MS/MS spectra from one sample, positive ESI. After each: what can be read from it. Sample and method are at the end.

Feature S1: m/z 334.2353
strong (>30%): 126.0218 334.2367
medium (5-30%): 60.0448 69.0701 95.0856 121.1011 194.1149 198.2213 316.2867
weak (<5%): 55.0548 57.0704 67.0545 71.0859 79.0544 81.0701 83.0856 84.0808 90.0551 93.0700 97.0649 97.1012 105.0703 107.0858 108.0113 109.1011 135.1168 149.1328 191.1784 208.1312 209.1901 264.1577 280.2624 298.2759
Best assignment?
Composition C18H33NNaO3+; not identified further. This ion alone may not settle the call. Observed at 317 s.

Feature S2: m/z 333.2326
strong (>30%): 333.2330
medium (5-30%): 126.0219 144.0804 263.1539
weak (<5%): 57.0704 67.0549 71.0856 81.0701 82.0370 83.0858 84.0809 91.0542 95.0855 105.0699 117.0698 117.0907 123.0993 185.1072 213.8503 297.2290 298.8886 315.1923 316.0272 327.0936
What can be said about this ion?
Ion formula probably C23H29N2+. Estimated probability 0.63. Observed at 317 s.
Peak formulas, by exact mass: 57.0704 C4H9+ | 67.0549 C5H7+ | 71.0856 C5H11+ | 81.0701 C6H9+ | 83.0858 C6H11+ | 84.0809 C5H10N+ | 91.0542 C7H7+ | 95.0855 C7H11+ | 105.0699 C8H9+ | 117.0698 C9H9+ | 144.0804 C10H10N+ loss of C13H19N | 185.1072 C12H13N2+ loss of C11H16 | 263.1539 C18H19N2+ loss of C5H10 | 333.2330 C23H29N2+ (precursor)

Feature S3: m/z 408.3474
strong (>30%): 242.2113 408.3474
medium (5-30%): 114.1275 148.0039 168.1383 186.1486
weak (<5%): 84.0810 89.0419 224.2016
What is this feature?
Ion formula probably C25H46NO3+. Estimated probability 0.71. Observed at 317 s.
Peak formulas, by exact mass: 114.1275 C7H16N+ | 168.1383 C10H18NO+ | 186.1486 C10H20NO2+ | 242.2113 C14H28NO2+ loss of C11H18O | 408.3474 C25H46NO3+ (precursor)

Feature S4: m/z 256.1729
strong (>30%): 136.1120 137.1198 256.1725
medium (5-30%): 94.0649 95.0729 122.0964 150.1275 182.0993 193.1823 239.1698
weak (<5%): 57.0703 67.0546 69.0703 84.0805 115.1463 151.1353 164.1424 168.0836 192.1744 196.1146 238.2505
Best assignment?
Ion C14H26NOS+, likely [M+H]+ of C14H25NOS; structure open. Estimated probability 0.76. Observed at 319 s.
Peak formulas, by exact mass: 57.0703 C4H9+ loss of C10H17NOS | 67.0546 C5H7+ loss of C9H19NOS | 69.0703 C5H9+ loss of C9H17NOS | 84.0805 C5H10N+ loss of C9H16OS | 94.0649 C6H8N+ loss of C8H18OS | 122.0964 C8H12N+ loss of C6H14OS | 136.1120 C9H14N+ loss of C5H12OS | 150.1275 C10H16N+ loss of C4H10OS | 164.1424 C11H18N+ loss of C3H8OS | 168.0836 C9H14NS+ loss of C5H12O | 182.0993 C10H16NS+ loss of C4H10O | 192.1744 C13H22N+ loss of CH4OS | 196.1146 C11H18NS+ loss of C3H8O | 256.1725 C14H26NOS+ (precursor)

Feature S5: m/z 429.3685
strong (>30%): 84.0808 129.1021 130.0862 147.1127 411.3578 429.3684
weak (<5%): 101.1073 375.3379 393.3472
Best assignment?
[M+H]+ of C24H48N2O4; a weak lead is 6-amino-2-(12-hydroxyoctadecanoylamino)hexanoic acid, CCCCCCC(O)CCCCCCCCCCC(=O)NC(CCCCN)C(=O)O or something close to it. Likely class: Carboxylic acids and derivatives. Estimated probability 0.52. Observed at 319 s.
Peak formulas, by exact mass: 84.0808 C5H10N+ | 129.1021 C6H13N2O+ | 130.0862 C6H12NO2+ | 147.1127 C6H15N2O2+ | 393.3472 C24H45N2O2+ loss of 2 H2O | 411.3578 C24H47N2O3+ loss of H2O | 429.3684 C24H49N2O4+ (precursor)
Chance of each structure for C24H48N2O4 [M+H]+: 6-amino-2-(12-hydroxyoctadecanoylamino)hexanoic acid, CCCCCCC(O)CCCCCCCCCCC(=O)NC(CCCCN)C(=O)O (0.26) | CCCCCCC(O)CCCCCCCCCCC(=O)NCCCCC(N)C(=O)O (in silico) (0.03) | something else (0.71)

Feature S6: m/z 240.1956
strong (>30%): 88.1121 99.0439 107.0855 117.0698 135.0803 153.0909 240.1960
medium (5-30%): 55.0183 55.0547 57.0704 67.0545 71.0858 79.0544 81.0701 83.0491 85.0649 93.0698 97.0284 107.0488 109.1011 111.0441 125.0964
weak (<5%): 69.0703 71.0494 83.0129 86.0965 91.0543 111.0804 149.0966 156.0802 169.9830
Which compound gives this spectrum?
Ion C14H26NO2+, likely [M+H]+ of C14H25NO2; structure open. Estimated probability 0.82. Observed at 320 s.
Peak formulas, by exact mass: 55.0183 C3H3O+ loss of C11H23NO | 55.0547 C4H7+ loss of C10H19NO2 | 57.0704 C4H9+ loss of C10H17NO2 | 67.0545 C5H7+ loss of C9H19NO2 | 69.0703 C5H9+ loss of C9H17NO2 | 71.0858 C5H11+ loss of C9H15NO2 | 79.0544 C6H7+ loss of C8H19NO2 | 81.0701 C6H9+ loss of C8H17NO2 | 83.0129 C4H3O2+ loss of C10H23N | 83.0491 C5H7O+ loss of C9H19NO | 85.0649 C5H9O+ loss of C9H17NO | 86.0965 C5H12N+ loss of C9H14O2 | 88.1121 C5H14N+ loss of C9H12O2 | 91.0543 C7H7+ loss of C7H19NO2 | 93.0698 C7H9+ loss of C7H17NO2 | 97.0284 C5H5O2+ loss of C9H21N | 99.0439 C5H7O2+ loss of C9H19N | 107.0488 C7H7O+ loss of C7H19NO | 107.0855 C8H11+ loss of C6H15NO2 | 109.1011 C8H13+ loss of C6H13NO2 | 111.0441 C6H7O2+ loss of C8H19N | 117.0698 C9H9+ loss of C5H17NO2 | 125.0964 C8H13O+ loss of C6H13NO | 153.0909 C9H13O2+ loss of C5H13N | 240.1960 C14H26NO2+ (precursor)

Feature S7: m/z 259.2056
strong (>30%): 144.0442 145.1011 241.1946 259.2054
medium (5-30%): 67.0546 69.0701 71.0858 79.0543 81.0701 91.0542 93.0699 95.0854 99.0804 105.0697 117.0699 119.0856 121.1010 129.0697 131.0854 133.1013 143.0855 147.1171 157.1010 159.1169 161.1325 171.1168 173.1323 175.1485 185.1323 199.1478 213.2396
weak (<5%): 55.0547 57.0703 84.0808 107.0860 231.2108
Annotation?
Composition C18H27O+; not identified further. Likely class: Fatty Acyls. Estimated probability 1.00. Observed at 321 s.
Peak formulas, by exact mass: 55.0547 C4H7+ | 57.0703 C4H9+ | 67.0546 C5H7+ loss of C13H20O | 69.0701 C5H9+ loss of C13H18O | 71.0858 C5H11+ loss of C13H16O | 79.0543 C6H7+ loss of C12H20O | 81.0701 C6H9+ loss of C12H18O | 91.0542 C7H7+ loss of C11H20O | 93.0699 C7H9+ loss of C11H18O | 95.0854 C7H11+ loss of C11H16O | 99.0804 C6H11O+ loss of C12H16 | 105.0697 C8H9+ loss of C10H18O | 107.0860 C8H11+ loss of C10H16O | 117.0699 C9H9+ loss of C9H18O | 119.0856 C9H11+ loss of C9H16O | 121.1010 C9H13+ loss of C9H14O | 129.0697 C10H9+ loss of C8H18O | 131.0854 C10H11+ loss of C8H16O | 133.1013 C10H13+ loss of C8H14O | 143.0855 C11H11+ loss of C7H16O | 145.1011 C11H13+ loss of C7H14O | 147.1171 C11H15+ loss of C7H12O | 157.1010 C12H13+ loss of C6H14O | 159.1169 C12H15+ loss of C6H12O | 161.1325 C12H17+ loss of C6H10O | 171.1168 C13H15+ loss of C5H12O | 173.1323 C13H17+ loss of C5H10O | 175.1485 C13H19+ loss of C5H8O | 185.1323 C14H17+ loss of C4H10O | 199.1478 C15H19+ loss of C3H8O | 231.2108 C17H27+ loss of CO | 241.1946 C18H25+ loss of H2O | 259.2054 C18H27O+ (precursor)

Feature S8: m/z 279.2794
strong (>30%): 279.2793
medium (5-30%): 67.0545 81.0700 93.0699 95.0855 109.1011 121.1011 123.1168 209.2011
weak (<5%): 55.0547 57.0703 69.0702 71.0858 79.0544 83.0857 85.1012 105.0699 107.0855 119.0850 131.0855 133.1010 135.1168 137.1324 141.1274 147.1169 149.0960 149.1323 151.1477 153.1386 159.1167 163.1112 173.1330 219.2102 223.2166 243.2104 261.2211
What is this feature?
Ion formula probably C18H35N2+. Estimated probability 0.53. Observed at 323 s.
Peak formulas, by exact mass: 55.0547 C4H7+ | 57.0703 C4H9+ | 67.0545 C5H7+ | 69.0702 C5H9+ | 71.0858 C5H11+ | 79.0544 C6H7+ | 81.0700 C6H9+ loss of C12H26N2 | 83.0857 C6H11+ loss of C12H24N2 | 85.1012 C6H13+ loss of C12H22N2 | 93.0699 C7H9+ loss of C11H26N2 | 95.0855 C7H11+ loss of C11H24N2 | 105.0699 C8H9+ loss of C10H26N2 | 107.0855 C8H11+ loss of C10H24N2 | 109.1011 C8H13+ loss of C10H22N2 | 119.0850 C9H11+ loss of C9H24N2 | 121.1011 C9H13+ loss of C9H22N2 | 123.1168 C9H15+ loss of C9H20N2 | 131.0855 C10H11+ loss of C8H24N2 | 133.1010 C10H13+ loss of C8H22N2 | 135.1168 C10H15+ loss of C8H20N2 | 137.1324 C10H17+ loss of C8H18N2 | 147.1169 C11H15+ loss of C7H20N2 | 149.1323 C11H17+ loss of C7H18N2 | 151.1477 C11H19+ loss of C7H16N2 | 153.1386 C9H17N2+ loss of C9H18 | 209.2011 C13H25N2+ loss of C5H10 | 219.2102 C16H27+ loss of C2H8N2 | 223.2166 C14H27N2+ loss of C4H8 | 279.2793 C18H35N2+ (precursor)

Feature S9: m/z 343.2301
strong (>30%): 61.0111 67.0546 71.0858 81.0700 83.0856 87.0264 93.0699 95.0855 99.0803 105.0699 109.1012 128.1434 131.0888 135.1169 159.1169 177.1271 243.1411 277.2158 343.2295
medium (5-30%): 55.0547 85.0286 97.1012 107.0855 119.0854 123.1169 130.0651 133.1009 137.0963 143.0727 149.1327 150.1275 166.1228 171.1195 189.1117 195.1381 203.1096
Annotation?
Ion formula probably C19H35O3S+. A better scan would help confirm this. Estimated probability 0.73. Observed at 325 s.
Peak formulas, by exact mass: 55.0547 C4H7+ | 61.0111 C2H5S+ | 67.0546 C5H7+ | 71.0858 C5H11+ | 81.0700 C6H9+ | 83.0856 C6H11+ | 85.0286 C4H5O2+ | 87.0264 C4H7S+ | 93.0699 C7H9+ | 95.0855 C7H11+ | 97.1012 C7H13+ | 99.0803 C6H11O+ | 105.0699 C8H9+ | 107.0855 C8H11+ | 109.1012 C8H13+ | 119.0854 C9H11+ | 123.1169 C9H15+ | 131.0888 C7H15S+ | 133.1009 C10H13+ | 135.1169 C10H15+ | 137.0963 C9H13O+ | 149.1327 C11H17+ loss of C8H18O3S | 159.1169 C12H15+ loss of C7H20O3S | 171.1195 C10H19S+ loss of C9H16O3 | 177.1271 C12H17O+ loss of C7H18O2S | 195.1381 C12H19O2+ loss of C7H16OS | 203.1096 C10H19O2S+ loss of C9H16O | 243.1411 C13H23O2S+ loss of C6H12O | 277.2158 C18H29O2+ loss of CH6OS | 343.2295 C19H35O3S+ (precursor)

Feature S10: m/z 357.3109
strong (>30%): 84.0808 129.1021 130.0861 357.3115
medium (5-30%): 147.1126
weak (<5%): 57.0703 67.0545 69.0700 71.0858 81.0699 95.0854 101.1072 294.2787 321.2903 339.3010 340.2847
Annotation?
Ion C20H41N2O3+, likely [M+H]+ of C20H40N2O3; structure open. Likely class: Carboxylic acids and derivatives. Estimated probability 0.96. Observed at 325 s.
Peak formulas, by exact mass: 84.0808 C5H10N+ | 95.0854 C7H11+ | 129.1021 C6H13N2O+ | 130.0861 C6H12NO2+ | 147.1126 C6H15N2O2+ | 357.3115 C20H41N2O3+ (precursor)
Chance of each structure for C20H40N2O3 [M+H]+: N6-myristoyl lysine, CCCCCCCCCCCCCC(=O)NCCCCC(N)C(=O)O (0.13) | Lys-C14:0, CCCCCCCCCCCCCC(=O)NC(CCCCN)C(=O)O (0.13) | something else (0.74)

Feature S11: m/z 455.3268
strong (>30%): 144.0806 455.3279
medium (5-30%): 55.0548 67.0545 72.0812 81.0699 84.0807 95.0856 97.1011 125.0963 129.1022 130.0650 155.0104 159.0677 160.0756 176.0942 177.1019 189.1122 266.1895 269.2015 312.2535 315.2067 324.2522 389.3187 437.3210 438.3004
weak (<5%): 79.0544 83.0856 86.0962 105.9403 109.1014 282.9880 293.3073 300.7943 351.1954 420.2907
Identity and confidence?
A weak lead: FA 18:2;O amide of serotonin, C28H42N2O3, [M+H]+. Estimated probability 0.51. Observed at 326 s.
Peak formulas, by exact mass: 55.0548 C4H7+ | 67.0545 C5H7+ | 72.0812 C4H10N+ | 81.0699 C6H9+ | 83.0856 C6H11+ | 84.0807 C5H10N+ | 95.0856 C7H11+ | 97.1011 C7H13+ | 109.1014 C8H13+ | 125.0963 C8H13O+ | 129.1022 C6H13N2O+ | 130.0650 C9H8N+ | 144.0806 C10H10N+ | 160.0756 C10H10NO+ | 176.0942 C10H12N2O+• | 177.1019 C10H13N2O+ | 266.1895 C19H24N+ loss of C9H19NO3 | 269.2015 C18H25N2+ loss of C10H18O3 | 312.2535 C18H34NO3+ loss of C10H9N | 315.2067 C19H27N2O2+ loss of C9H16O | 324.2522 C19H34NO3+ loss of C9H9N | 420.2907 C28H38NO2+ loss of H2O + NH3 | 438.3004 C28H40NO3+ loss of NH3 | 455.3279 C28H43N2O3+ (precursor)

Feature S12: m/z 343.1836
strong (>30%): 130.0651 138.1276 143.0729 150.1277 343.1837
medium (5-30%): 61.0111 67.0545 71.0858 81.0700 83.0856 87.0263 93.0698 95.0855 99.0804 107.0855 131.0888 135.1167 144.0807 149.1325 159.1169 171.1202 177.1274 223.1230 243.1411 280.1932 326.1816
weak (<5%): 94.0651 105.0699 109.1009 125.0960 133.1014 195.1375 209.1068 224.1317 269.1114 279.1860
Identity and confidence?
Ranked ion formulas (unconfirmed): C20H27N2OS+ (96% of fragment height). The first would be C20H26N2OS as [M+H]+. If C20H27N2OS+: peaks explained: 269.1114 C16H17N2S+, 223.1230 C15H15N2+, 177.1274 C12H17O+, 171.1202 C10H19S+, 159.1169 C12H15+, 150.1277 C10H16N+, 149.1325 C11H17+, 144.0807 C10H10N+, 138.1276 C9H16N+, 135.1167 C10H15+, 133.1014 C10H13+, 131.0888 C7H15S+, 130.0651 C9H8N+, 125.0960 C8H13O+, 109.1009 C8H13+, 107.0855 C8H11+, 105.0699 C8H9+, 99.0804 C6H11O+, 95.0855 C7H11+, 94.0651 C6H8N+, 93.0698 C7H9+, 87.0263 C4H7S+, 83.0856 C6H11+, 81.0700 C6H9+, 71.0858 C5H11+, 67.0545 C5H7+, 61.0111 C2H5S+. Observed at 327 s.

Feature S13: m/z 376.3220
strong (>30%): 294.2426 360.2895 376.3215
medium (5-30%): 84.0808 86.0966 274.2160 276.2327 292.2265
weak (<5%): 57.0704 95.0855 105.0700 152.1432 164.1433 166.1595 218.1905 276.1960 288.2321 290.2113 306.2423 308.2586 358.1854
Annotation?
Ranked ion formulas (unconfirmed): C24H42NO2+ (96% of fragment height). The first would be C24H41NO2 as [M+H]+. If C24H42NO2+: fragment formulas: 360.2895 C23H38NO2+, 308.2586 C19H34NO2+, 306.2423 C19H32NO2+, 294.2426 C18H32NO2+, 292.2265 C18H30NO2+, 276.2327 C18H30NO+, 274.2160 C18H28NO+, 164.1433 C11H18N+, 105.0700 C8H9+, 86.0966 C5H12N+, 84.0808 C5H10N+. Observed at 328 s.

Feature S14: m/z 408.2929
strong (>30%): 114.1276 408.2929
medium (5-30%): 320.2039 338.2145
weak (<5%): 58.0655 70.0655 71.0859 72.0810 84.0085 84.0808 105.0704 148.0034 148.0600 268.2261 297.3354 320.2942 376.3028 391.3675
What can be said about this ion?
Ranked ion formulas (unconfirmed): C24H42NO2S+ (84% of fragment height). The first would be C24H41NO2S as [M+H]+. If C24H42NO2S+: assigned ions: 338.2145 C19H32NO2S+, 320.2942 C21H38NO+, 320.2039 C19H30NOS+, 268.2261 C16H30NO2+, 114.1276 C7H16N+, 105.0704 C8H9+, 72.0810 C4H10N+, 71.0859 C5H11+, 58.0655 C3H8N+. Observed at 328 s.

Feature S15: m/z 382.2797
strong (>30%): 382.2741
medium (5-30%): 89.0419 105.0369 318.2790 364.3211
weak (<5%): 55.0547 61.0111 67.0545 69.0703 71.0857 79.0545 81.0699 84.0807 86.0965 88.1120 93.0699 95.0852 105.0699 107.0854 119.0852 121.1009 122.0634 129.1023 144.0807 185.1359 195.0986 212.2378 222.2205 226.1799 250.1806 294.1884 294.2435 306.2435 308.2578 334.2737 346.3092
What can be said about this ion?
Small ions: 144.0807 C10H10N+, 129.1023 C6H13N2O+, 121.1009 C9H13+, 119.0852 C9H11+, 107.0854 C8H11+, 105.0699 C8H9+, 95.0852 C7H11+, 93.0699 C7H9+, 88.1120 C5H14N+, 86.0965 C5H12N+, 84.0807 C5H10N+, 81.0699 C6H9+, 79.0545 C6H7+, 71.0857 C5H11+, 69.0703 C5H9+, 67.0545 C5H7+, 55.0547 C4H7+. Observed at 329 s.

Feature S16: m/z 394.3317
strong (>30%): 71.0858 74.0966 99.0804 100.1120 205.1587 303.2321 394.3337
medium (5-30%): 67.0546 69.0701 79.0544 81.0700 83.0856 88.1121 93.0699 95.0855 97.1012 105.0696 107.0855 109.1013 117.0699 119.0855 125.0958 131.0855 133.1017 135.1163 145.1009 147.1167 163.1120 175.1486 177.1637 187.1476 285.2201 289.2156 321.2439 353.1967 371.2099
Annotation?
Ion formula probably C24H44NO3+. Estimated probability 0.80. Observed at 332 s.
Peak formulas, by exact mass: 67.0546 C5H7+ | 69.0701 C5H9+ | 71.0858 C5H11+ | 74.0966 C4H12N+ | 79.0544 C6H7+ | 81.0700 C6H9+ | 83.0856 C6H11+ | 88.1121 C5H14N+ | 93.0699 C7H9+ | 95.0855 C7H11+ | 97.1012 C7H13+ | 99.0804 C6H11O+ | 100.1120 C6H14N+ | 105.0696 C8H9+ | 107.0855 C8H11+ | 109.1013 C8H13+ | 117.0699 C9H9+ | 119.0855 C9H11+ | 125.0958 C8H13O+ | 131.0855 C10H11+ | 133.1017 C10H13+ | 135.1163 C10H15+ | 145.1009 C11H13+ | 147.1167 C11H15+ | 163.1120 C11H15O+ | 175.1486 C13H19+ | 177.1637 C13H21+ | 187.1476 C14H19+ | 205.1587 C14H21O+ loss of C10H23NO2 | 394.3337 C24H44NO3+ (precursor)

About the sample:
Source given for the study: environmental samples
Acquired on: Q Exactive
Method: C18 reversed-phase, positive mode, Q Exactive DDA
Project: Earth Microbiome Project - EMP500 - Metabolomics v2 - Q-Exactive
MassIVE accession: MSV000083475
